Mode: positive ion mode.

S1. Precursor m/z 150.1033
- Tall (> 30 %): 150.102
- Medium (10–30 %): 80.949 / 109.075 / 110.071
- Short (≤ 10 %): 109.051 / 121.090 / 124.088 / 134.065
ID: Ion formula probably C8H12N3+. tR 14.1 min.

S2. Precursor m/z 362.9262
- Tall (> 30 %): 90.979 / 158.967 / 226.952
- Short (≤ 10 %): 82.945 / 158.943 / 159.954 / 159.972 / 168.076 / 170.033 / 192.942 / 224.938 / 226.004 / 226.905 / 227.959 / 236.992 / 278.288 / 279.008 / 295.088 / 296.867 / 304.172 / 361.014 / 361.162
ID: Reads as inorganic or metal-containing ion. tR 14.4 min.

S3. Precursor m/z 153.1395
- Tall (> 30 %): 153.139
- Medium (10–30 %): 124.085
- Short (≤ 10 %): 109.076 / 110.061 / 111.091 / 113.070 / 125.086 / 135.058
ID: Ion formula probably C9H17N2+. This scan alone may not settle the call. tR 14.4 min.

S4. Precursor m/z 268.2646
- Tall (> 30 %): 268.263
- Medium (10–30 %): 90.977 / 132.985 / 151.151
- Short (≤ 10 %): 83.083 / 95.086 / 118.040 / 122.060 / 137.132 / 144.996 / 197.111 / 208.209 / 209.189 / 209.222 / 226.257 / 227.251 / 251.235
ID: Composition C17H34NO+; not identified further. This scan alone may not settle the call. tR 14.1 min.

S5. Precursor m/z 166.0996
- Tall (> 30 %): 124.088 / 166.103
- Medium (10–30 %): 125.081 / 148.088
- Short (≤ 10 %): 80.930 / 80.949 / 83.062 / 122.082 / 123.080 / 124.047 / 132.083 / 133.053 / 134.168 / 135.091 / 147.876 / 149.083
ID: Mass differences fit H2O to 148.088, C2H2O to 124.088. Formula: undetermined. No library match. tR 14.2 min.

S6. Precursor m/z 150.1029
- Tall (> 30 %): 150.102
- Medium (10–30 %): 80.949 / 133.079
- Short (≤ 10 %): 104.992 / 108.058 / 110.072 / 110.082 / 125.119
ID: Composition C8H12N3+; not identified further. This scan alone may not settle the call. tR 14.1 min.

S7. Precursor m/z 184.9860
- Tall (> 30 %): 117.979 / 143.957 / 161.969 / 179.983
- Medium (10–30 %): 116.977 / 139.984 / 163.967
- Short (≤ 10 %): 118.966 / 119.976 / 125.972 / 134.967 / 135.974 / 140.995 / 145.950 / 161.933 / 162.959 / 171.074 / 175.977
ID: Reads as inorganic or metal-containing ion. tR 14.1 min.

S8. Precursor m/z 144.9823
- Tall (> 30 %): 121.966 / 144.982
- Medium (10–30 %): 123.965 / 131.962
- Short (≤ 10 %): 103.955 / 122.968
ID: Reads as inorganic or metal-containing ion. tR 14.2 min.

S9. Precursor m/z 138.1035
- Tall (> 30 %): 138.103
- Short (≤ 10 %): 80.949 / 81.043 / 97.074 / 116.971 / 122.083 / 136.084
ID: Composition C7H12N3+; not identified further. This scan alone may not settle the call. tR 14.4 min.

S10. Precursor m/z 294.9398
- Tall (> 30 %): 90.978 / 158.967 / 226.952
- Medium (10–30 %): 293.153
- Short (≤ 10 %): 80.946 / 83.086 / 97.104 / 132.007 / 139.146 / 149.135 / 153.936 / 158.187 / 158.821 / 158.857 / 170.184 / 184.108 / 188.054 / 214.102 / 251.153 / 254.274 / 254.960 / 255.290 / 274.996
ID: Reads as inorganic or metal-containing ion. tR 14.4 min.

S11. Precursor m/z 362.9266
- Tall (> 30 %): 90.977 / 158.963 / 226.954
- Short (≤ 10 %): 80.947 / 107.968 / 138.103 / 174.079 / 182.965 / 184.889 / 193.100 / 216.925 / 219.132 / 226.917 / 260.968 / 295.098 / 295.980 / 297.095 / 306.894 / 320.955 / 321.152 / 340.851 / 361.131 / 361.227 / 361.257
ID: Reads as inorganic or metal-containing ion. tR 14.4 min.

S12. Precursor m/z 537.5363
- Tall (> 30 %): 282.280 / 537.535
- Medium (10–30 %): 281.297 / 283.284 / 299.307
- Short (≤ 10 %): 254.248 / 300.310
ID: Tentatively N-[2-(hexadecanoylamino)ethyl]hexadecanamide, CCCCCCCCCCCCCCCC(=O)NCCNC(=O)CCCCCCCCCCCCCCC or a related isomer (C34H68N2O2, [M+H]+). Class: Fatty Acyls. tR 14.2 min.
Candidates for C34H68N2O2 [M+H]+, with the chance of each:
  N-[2-(hexadecanoylamino)ethyl]hexadecanamide, CCCCCCCCCCCCCCCC(=O)NCCNC(=O)CCCCCCCCCCCCCCC, p=0.68
  something else, p=0.32
Peak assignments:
  537.535 C34H69N2O2+ (precursor)
  299.307 C18H39N2O+
  282.280 C18H36NO+
  281.297 C18H37N2+

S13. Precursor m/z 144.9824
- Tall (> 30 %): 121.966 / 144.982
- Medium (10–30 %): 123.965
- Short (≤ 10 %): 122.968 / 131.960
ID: Reads as inorganic or metal-containing ion. tR 14.2 min.

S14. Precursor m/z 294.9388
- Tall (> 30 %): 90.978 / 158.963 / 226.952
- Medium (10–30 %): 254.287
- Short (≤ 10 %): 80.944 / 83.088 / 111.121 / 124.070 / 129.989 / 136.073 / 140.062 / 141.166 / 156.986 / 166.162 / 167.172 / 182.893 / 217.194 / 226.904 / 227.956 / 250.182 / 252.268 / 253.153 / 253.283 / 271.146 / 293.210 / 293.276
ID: Reads as inorganic or metal-containing ion. tR 14.3 min.

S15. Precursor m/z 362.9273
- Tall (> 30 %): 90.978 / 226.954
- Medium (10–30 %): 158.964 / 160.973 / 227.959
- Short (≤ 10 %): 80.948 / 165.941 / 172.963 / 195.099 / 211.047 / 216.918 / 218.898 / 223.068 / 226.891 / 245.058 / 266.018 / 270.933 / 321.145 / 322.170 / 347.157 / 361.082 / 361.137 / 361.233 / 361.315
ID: Reads as inorganic or metal-containing ion. tR 14.2 min.

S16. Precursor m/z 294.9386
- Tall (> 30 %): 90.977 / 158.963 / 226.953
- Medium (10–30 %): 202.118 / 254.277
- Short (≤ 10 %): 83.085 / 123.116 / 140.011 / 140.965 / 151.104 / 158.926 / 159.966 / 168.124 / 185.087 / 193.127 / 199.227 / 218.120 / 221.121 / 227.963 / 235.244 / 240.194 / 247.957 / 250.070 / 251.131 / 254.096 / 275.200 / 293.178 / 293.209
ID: Reads as salt cluster ion (C4O4F6Na3+). tR 14.3 min.

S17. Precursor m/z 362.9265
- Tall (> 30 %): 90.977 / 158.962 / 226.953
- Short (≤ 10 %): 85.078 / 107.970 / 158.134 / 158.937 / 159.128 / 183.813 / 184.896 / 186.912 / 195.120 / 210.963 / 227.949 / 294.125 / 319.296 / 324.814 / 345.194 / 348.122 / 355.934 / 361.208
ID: Reads as inorganic or metal-containing ion. tR 14.1 min.

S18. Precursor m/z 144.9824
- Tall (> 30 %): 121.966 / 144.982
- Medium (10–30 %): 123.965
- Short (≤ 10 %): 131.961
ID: Reads as inorganic or metal-containing ion. tR 14.2 min.

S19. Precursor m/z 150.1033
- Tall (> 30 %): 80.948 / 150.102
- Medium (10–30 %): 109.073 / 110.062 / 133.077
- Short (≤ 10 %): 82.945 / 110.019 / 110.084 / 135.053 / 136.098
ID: Composition C8H12N3+; not identified further. This scan alone may not settle the call. tR 14.2 min.

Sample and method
Species: Citrus sinensis
Instrument: maXis 4G
Preparation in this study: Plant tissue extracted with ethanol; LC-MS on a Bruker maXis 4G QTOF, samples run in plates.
Hlb disease rating: 1
Genotype: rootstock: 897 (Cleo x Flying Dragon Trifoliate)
Health: Survivor
Material: Leaf
Strain: Ruby Red
Title: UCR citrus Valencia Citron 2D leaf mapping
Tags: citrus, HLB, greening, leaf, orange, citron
